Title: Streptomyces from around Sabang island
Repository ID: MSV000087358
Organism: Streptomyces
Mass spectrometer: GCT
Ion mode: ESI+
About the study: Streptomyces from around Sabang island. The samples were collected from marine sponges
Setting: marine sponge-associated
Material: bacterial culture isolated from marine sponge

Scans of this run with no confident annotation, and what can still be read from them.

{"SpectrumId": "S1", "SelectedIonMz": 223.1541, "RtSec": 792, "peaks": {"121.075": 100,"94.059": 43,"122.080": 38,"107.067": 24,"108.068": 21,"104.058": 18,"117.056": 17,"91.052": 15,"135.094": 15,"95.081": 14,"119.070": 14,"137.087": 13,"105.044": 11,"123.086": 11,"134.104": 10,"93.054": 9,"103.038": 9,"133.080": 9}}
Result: Small ions: 119.070 C5H11O3+, 93.054 C3H9O3+. No formula scored well. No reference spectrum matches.

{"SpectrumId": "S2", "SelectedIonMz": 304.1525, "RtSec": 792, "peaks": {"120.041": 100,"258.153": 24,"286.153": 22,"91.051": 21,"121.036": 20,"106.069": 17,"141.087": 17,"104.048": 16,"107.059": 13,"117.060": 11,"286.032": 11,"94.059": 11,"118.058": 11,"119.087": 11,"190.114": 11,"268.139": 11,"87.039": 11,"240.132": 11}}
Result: Ion formula probably C15H23NNaO4+.

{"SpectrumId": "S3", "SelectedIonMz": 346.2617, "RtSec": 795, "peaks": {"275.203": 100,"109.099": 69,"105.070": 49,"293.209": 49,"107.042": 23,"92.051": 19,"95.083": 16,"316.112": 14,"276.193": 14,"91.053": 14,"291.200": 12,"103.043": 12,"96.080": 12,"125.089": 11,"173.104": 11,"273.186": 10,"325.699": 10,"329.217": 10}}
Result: No formula scored well. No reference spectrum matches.

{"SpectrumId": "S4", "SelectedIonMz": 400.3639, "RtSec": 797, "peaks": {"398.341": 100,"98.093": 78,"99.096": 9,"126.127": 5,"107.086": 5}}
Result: Small ions: 126.127 C8H16N+, 107.086 C8H11+. No formula scored well. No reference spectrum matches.

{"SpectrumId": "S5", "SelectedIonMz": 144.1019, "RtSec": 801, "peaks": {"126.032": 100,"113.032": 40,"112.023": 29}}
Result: Ion formula probably C7H14NO2+. Some main peaks are unassigned, so the spectrum may be mixed.

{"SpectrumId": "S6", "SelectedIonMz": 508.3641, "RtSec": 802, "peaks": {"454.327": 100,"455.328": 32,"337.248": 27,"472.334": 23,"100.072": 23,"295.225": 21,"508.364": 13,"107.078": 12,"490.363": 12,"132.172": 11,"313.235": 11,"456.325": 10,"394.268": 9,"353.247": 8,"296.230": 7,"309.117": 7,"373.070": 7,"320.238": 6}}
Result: Ion formula probably C29H50NO6+.

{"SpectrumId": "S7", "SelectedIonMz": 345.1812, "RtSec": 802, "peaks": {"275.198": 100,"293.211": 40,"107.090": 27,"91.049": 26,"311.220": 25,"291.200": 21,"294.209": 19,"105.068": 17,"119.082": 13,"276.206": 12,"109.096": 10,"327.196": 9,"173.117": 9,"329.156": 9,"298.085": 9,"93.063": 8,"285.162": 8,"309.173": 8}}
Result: Small ions: 119.082 C4H11N2O2+. No formula scored well. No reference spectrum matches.

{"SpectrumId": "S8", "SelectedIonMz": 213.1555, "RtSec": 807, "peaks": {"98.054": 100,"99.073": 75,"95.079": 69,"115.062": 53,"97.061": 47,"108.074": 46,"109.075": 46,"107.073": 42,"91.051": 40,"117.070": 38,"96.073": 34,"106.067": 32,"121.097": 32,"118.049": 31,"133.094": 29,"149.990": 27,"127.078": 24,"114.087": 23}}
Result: Small ions: 121.097 C4H13N2O2+. No formula scored well. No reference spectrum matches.

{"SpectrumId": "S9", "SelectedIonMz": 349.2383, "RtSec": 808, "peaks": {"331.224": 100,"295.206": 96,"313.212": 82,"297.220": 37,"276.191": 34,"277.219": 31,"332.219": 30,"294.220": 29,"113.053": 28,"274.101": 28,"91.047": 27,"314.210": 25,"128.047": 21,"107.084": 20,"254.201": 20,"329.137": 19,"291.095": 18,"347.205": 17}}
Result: Losses from the precursor: 3 H2O to 295.206. Likely formula C21H32O4 ([M+H]+, ion C21H33O4+).

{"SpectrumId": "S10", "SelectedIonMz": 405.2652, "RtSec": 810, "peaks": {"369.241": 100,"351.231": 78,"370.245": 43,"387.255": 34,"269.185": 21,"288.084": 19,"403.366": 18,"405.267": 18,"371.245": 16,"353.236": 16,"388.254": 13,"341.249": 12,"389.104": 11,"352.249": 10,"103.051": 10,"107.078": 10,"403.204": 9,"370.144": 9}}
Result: Losses from the precursor: H2O to 387.255, 2 H2O to 369.241, 3 H2O to 351.231, CH2O2 + H2O to 341.249. Likely formula C24H36O5 ([M+H]+, ion C24H37O5+). Class: Steroids and steroid derivatives. Estimated probability 0.82.

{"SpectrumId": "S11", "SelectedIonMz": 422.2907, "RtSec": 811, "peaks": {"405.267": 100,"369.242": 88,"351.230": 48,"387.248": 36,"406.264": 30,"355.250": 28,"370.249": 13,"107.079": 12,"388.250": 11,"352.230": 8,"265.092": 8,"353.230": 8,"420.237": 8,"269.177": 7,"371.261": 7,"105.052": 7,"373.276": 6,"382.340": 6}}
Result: Ion formula probably C24H40NO5+. This ion alone may not settle the call. Estimated probability 0.63.

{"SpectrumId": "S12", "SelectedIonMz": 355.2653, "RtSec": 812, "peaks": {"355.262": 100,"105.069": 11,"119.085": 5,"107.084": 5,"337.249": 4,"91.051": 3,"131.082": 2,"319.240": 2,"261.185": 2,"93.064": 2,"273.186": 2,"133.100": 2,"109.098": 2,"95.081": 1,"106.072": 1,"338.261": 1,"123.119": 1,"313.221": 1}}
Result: Ion formula probably C24H35O2+. The call may need more than this one scan.

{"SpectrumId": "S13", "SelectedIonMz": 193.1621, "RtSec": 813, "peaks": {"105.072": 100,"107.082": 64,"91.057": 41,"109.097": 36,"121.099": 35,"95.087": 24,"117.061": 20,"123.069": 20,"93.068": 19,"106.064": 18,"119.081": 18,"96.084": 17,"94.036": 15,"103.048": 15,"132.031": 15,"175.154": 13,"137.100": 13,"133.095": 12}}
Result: Losses from the precursor: C4H8 to 137.100. No formula scored well. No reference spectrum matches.

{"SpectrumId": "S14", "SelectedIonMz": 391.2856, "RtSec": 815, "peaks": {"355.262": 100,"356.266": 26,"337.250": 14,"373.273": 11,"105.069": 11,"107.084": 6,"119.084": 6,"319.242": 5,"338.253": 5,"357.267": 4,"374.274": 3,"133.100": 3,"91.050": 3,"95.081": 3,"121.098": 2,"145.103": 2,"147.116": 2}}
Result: Losses from the precursor: H2O to 373.273, 2 H2O to 355.262. No formula scored well. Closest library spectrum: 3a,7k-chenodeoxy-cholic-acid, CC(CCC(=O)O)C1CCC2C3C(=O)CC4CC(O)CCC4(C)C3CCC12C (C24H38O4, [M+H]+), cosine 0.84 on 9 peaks; too weak to name it.

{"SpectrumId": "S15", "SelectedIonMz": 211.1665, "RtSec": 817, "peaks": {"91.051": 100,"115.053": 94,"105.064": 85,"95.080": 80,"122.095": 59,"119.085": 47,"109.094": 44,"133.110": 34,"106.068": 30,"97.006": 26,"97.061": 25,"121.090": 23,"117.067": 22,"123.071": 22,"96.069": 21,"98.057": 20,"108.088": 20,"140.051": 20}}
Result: No formula scored well. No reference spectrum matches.

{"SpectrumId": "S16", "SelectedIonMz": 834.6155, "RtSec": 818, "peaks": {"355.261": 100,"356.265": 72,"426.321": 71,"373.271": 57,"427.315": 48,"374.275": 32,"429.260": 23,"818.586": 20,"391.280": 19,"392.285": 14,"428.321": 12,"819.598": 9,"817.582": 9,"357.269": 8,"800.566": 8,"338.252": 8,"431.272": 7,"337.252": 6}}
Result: Composition C48H84NO10+; not identified further.

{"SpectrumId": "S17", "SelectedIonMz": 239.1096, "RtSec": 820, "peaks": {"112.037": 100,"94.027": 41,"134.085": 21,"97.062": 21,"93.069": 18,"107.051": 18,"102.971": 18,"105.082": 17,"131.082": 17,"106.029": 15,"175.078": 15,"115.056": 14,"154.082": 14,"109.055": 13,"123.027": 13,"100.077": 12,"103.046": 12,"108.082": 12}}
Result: Small ions: 115.056 C9H7+. No formula scored well. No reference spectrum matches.

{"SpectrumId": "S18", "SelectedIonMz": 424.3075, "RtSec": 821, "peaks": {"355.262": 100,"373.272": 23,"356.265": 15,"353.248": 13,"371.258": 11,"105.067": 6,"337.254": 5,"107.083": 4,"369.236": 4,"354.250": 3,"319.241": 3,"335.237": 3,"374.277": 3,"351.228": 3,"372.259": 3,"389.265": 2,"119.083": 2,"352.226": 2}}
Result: Ion formula probably C24H42NO5+.

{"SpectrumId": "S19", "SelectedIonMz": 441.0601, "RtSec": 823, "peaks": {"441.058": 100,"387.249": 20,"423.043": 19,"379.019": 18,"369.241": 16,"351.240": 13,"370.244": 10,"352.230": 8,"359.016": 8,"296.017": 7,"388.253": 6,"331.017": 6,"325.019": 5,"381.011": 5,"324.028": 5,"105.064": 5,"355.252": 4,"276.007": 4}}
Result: Composition C18H13ClF3N4O4+; not identified further.

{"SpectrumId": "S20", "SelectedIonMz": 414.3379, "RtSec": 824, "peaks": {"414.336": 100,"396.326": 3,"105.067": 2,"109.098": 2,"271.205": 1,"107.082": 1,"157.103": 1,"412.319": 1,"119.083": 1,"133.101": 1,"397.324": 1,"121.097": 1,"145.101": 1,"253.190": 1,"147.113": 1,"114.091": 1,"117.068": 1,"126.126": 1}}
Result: Losses from the precursor: H2O to 396.326. Likely formula C27H43NO2 ([M+H]+, ion C27H44NO2+).

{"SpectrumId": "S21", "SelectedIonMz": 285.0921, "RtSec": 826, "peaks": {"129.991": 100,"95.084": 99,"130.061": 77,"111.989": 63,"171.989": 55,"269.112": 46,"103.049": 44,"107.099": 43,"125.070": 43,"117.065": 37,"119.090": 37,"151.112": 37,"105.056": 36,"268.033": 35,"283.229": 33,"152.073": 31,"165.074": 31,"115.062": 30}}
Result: Small ions: 117.065 C4H9N2O2+, 105.056 C4H9O3+. No formula scored well. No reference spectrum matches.

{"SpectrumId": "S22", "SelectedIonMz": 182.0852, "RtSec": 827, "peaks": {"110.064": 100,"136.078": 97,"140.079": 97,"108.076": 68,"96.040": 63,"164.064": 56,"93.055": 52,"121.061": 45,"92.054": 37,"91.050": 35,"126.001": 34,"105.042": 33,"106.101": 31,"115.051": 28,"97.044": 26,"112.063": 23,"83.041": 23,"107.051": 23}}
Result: Losses from the precursor: CH2O2 to 136.078. Small ions: 93.055 C3H9O3+. No formula scored well. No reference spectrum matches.

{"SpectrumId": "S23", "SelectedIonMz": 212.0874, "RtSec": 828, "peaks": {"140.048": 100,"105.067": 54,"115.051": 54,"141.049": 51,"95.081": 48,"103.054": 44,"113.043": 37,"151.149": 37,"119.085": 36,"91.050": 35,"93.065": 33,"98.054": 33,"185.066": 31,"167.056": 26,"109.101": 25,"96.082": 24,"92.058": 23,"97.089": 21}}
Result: Small ions: 96.082 C6H10N+. No formula scored well. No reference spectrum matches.

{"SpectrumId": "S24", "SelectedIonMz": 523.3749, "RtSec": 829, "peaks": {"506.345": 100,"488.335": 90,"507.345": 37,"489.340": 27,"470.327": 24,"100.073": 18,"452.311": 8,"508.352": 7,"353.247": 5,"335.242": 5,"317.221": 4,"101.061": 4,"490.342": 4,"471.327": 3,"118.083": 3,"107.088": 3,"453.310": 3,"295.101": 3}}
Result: Losses from the precursor: NH3 to 506.345, H2O + NH3 to 488.335. Ion formula probably C29H51N2O6+. This ion alone may not settle the call. Estimated probability 0.56.

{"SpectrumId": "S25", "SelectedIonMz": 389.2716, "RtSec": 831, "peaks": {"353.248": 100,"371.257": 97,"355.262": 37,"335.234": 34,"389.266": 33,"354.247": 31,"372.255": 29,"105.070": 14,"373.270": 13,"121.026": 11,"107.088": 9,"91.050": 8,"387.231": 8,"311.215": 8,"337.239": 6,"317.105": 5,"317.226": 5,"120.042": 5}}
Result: Losses from the precursor: 2 H2O to 353.248. Likely formula C24H36O4 ([M+H]+, ion C24H37O4+). Class: Steroids and steroid derivatives. Estimated probability 0.76.
